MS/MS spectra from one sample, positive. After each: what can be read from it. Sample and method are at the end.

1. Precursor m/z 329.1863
94.0273 | 49 "C5H4NO+"
148.0746 | 999 "C9H10NO+"
149.0790 | 69
208.0962 | 578 "C11H14NO3+"
209.1002 | 75
329.1861 | 868 "precursor"
Interpretation: Ion formula probably C19H25N2O3+. RT = 3.5 min

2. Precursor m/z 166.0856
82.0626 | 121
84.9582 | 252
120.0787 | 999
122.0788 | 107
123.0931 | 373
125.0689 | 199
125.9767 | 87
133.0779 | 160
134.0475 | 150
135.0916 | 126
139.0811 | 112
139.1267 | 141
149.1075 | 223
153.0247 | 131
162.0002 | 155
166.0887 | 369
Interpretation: C9H12NO2+; most likely C9H11NO2 as [M+H]+. No structure assigned. RT = 3.8 min

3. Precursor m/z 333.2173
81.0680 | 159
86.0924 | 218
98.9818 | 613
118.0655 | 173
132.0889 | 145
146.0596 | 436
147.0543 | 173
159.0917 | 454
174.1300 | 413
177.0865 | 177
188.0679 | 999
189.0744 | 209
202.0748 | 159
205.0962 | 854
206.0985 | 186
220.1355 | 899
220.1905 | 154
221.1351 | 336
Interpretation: Ion formula probably C19H29N2O3+. A better scan would help confirm this. Much of the strong signal is not assigned to this ion. RT = 3.7 min

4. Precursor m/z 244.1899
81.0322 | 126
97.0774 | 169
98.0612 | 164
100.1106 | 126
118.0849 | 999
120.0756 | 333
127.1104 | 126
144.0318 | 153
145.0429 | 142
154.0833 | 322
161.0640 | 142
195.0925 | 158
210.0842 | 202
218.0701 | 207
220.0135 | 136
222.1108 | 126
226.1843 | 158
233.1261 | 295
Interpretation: C13H26NO3+; most likely C13H25NO3 as [M+H]+. No structure assigned. Much of the strong signal is not assigned to this ion. RT = 3.5 min

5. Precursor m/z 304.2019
134.0942 | 35 "C9H12N+"
190.0969 | 50 "C10H12N3O+"
214.1528 | 48 "C10H20N3O2+"
218.0930 | 109 "C11H12N3O2+"
219.0991 | 121
233.1072 | 38
238.1595 | 64
244.1143 | 41
248.1375 | 579 "C13H18N3O2+"
249.1482 | 56
251.1332 | 41
261.1362 | 40
275.1593 | 49
284.1234 | 38
284.1589 | 44
285.1599 | 63
302.1475 | 60
304.2029 | 999 "precursor"
Interpretation: C17H26N3O2+; most likely C17H25N3O2 as [M+H]+. No structure assigned. A better scan would help confirm this. RT = 3.5 min

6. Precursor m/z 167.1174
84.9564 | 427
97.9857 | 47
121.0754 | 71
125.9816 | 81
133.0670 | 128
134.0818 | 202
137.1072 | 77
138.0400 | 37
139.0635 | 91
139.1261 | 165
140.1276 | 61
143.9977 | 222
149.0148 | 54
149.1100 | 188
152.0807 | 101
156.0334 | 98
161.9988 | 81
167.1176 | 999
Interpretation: Ion formula probably C9H15N2O+. A better scan would help confirm this. RT = 3.8 min

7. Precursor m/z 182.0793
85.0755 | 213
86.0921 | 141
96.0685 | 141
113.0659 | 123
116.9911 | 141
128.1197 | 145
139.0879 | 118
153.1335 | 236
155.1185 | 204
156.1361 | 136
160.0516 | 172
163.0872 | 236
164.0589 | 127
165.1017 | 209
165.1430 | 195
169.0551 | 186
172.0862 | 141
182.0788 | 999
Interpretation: Ion formula probably C9H12NO3+. A better scan would help confirm this. RT = 3.7 min

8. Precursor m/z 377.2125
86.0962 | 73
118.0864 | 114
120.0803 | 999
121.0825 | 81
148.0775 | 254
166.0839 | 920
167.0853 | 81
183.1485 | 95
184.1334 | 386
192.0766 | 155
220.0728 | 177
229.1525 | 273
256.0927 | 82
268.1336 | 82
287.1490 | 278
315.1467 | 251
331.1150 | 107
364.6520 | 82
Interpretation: Small ions: 120.0803 C8H10N+, 118.0864 C5H12NO2+, 86.0962 C5H12N+. Possible markers: 120.0803 (phenylalanine immonium). No formula scored well. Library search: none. RT = 3.6 min

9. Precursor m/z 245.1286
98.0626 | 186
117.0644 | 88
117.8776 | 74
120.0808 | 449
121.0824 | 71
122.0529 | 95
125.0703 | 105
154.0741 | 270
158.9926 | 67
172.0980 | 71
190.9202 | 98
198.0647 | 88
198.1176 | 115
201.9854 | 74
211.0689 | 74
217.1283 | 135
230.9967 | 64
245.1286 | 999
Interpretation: C14H17N2O2+; most likely C14H16N2O2 as [M+H]+. No structure assigned. RT = 3.7 min

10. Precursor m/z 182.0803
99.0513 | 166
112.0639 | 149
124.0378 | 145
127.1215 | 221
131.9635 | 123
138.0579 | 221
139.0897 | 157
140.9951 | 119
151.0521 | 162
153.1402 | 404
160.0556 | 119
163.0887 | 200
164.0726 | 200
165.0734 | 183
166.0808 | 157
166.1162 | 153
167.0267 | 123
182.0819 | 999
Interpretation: Ion formula C9H12NO3+; adduct and structure open. A better scan would help confirm this. RT = 3.8 min

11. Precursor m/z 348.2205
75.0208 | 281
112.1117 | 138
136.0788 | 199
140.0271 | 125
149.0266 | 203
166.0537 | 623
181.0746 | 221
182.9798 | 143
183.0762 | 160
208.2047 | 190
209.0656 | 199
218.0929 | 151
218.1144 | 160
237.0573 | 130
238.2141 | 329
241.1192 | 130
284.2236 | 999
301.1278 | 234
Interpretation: Ion formula probably C17H34NO4S+. A better scan would help confirm this. RT = 3.8 min

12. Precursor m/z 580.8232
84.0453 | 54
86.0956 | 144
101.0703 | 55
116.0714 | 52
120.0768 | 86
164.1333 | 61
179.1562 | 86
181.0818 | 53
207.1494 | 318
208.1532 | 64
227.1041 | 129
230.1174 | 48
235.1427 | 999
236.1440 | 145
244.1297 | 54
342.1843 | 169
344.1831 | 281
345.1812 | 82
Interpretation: Small ions: 116.0714 C5H10NO2+, 101.0703 C4H9N2O+, 86.0956 C5H12N+, 84.0453 C4H6NO+. No formula scored well. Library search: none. RT = 3.7 min

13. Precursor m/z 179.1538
121.0760 | 36 "C7H9N2+"
122.0803 | 112
123.0910 | 355 "C7H11N2+"
124.0908 | 33
135.0890 | 14
136.0980 | 17
137.1093 | 14
179.1535 | 999 "precursor"
Interpretation: C11H19N2+; most likely C11H18N2 as [M+H]+. No structure assigned. A better scan would help confirm this. RT = 3.6 min.
Chance of each structure for C11H18N2 [M+H]+: Cc1cnc(C)c(CCC(C)C)n1 (0.09) | 2,5-Dimethyl-3-(2-methylbutyl)pyrazine, CCC(C)Cc1nc(C)cnc1C (0.04) | not listed (0.87)

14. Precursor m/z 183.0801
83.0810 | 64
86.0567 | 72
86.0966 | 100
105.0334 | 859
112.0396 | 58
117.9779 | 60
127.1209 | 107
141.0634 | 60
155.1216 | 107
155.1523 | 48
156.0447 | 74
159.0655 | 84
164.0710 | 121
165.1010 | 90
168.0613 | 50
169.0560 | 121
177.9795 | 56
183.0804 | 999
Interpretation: Precursor loses C6H6 to 105.0334. Small ions: 86.0966 C5H12N+. No formula scored well. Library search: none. RT = 3.8 min

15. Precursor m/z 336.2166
119.0475 | 108 "C8H7O+"
123.0412 | 177
136.0750 | 582 "C8H10NO+ tyrosine immonium"
137.0726 | 53
147.0432 | 53 "C9H7O2+"
155.1477 | 45
165.0529 | 274 "C9H9O3+ (piece *C(Cc1ccc(O)cc1)C(=O)O)"
165.0787 | 38
182.0809 | 999 "C9H12NO3+ (piece *NC(Cc1ccc(O)cc1)C(=O)O)"
183.0823 | 62
201.1158 | 32
290.2126 | 37
331.1160 | 67
Interpretation: [M+H]+ of C19H29NO4, probably C10:0 N-Acyl Tyrosine, CCCCCCCCCC(=O)NC(Cc1ccc(O)cc1)C(=O)O. RT = 3.8 min.
Chance of each structure for C19H29NO4 [M+H]+: C10:0 N-Acyl Tyrosine, CCCCCCCCCC(=O)NC(Cc1ccc(O)cc1)C(=O)O (0.74) | not listed (0.26)

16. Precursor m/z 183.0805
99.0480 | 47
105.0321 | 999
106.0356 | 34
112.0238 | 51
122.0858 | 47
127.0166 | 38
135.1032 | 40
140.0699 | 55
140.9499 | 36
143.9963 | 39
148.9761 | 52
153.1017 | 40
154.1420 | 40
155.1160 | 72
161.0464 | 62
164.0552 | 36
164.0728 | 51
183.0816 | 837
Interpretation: Precursor loses C6H6 to 105.0321. Formula candidates: C13H11O+ 0.08. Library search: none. RT = 3.8 min

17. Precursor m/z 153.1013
84.0802 | 69 "C5H10N+"
97.9898 | 74
109.0774 | 69
113.9621 | 80
119.0820 | 50
122.0852 | 69
123.0751 | 42
123.0921 | 170 "C7H11N2+"
125.0825 | 50
127.1231 | 74
134.0791 | 61
135.0901 | 331 "C8H11N2+"
153.1001 | 999 "precursor"
Interpretation: C8H13N2O+; most likely C8H12N2O as [M+H]+. No structure assigned. A better scan would help confirm this. RT = 3.6 min.
Chance of each structure for C8H12N2O [M+H]+: 2-(3,6-dimethylpyrazin-2-yl)ethanol, Cc1cnc(C)c(CCO)n1 (0.30) | 2-(5,6-dimethylpyrazin-2-yl)ethanol, Cc1ncc(CCO)nc1C (0.06) | Cc1cnc(CCO)c(C)n1 (in silico) (0.05) | not listed (0.59)

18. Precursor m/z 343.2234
86.0953 | 290 "C5H12N+"
97.0987 | 63
110.0861 | 44
116.0695 | 296 "C5H10NO2+"
118.0845 | 77 "C5H12NO2+"
132.1007 | 294 "C6H14NO2+"
167.0596 | 78 "C11H7N2+"
183.1731 | 57 "C12H23O+"
184.1323 | 144 "C10H18NO2+"
193.0611 | 51
198.1392 | 60
222.0663 | 155
240.0719 | 221
240.2321 | 999 "C15H30NO+"
241.2336 | 272
268.0668 | 125
335.1487 | 442
336.1557 | 111
Interpretation: Ion formula probably C17H31N2O5+. RT = 3.5 min

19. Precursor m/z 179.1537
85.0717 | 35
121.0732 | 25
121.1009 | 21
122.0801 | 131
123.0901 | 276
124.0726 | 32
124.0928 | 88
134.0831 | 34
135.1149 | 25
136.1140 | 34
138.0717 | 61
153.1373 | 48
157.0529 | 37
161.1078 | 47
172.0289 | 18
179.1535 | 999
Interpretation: Ion formula C11H19N2+; adduct and structure open. A better scan would help confirm this. RT = 3.6 min

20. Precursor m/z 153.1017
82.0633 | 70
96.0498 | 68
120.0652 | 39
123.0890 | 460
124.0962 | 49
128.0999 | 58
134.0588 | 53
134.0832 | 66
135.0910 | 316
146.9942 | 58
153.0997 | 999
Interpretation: Ion formula C8H13N2O+; adduct and structure open. A better scan would help confirm this. RT = 3.6 min

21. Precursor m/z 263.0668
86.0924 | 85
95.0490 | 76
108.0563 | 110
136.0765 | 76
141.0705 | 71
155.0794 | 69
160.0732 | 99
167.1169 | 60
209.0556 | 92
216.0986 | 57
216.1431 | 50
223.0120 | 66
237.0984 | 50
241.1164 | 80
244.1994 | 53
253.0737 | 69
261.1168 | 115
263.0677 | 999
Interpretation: Ion formula C15H12NaO3+; adduct and structure open. Another ion of the same compound would help confirm this. RT = 3.6 min

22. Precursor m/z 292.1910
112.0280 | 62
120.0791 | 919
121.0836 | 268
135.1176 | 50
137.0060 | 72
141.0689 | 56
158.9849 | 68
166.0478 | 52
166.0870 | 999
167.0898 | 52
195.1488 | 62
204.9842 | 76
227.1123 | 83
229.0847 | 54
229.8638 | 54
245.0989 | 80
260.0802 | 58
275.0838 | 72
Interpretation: Ion formula C17H26NO3+; adduct and structure open. A better scan would help confirm this. RT = 3.8 min

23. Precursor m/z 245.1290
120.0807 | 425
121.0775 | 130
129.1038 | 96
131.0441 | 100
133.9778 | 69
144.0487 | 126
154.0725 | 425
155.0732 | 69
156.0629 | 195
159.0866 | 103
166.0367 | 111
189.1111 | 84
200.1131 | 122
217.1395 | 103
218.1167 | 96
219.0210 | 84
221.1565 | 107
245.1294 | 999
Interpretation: [M+H]+ of C14H16N2O2; a weak lead is cyclo(L-Phe-D-Pro), O=C1NC(Cc2ccccc2)C(=O)N2CCCC12 or something close to it. RT = 3.6 min

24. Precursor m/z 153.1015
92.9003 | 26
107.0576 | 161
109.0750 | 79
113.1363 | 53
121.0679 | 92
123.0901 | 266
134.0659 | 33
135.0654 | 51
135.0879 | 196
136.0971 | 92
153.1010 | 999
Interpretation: Ion formula C8H13N2O+; adduct and structure open. A better scan would help confirm this. RT = 3.6 min

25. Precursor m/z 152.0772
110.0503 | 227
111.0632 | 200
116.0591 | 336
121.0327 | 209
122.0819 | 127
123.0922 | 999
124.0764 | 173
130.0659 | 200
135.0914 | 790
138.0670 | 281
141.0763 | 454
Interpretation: No formula scored well. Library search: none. RT = 3.5 min

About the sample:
Study organism: Escherichia coli
MS platform: maXis 4G
Extract: solid-phase extraction, methanol eluate
Medium: tryptic soy broth
Material: culture supernatant
Title: AMG Bloom Attack
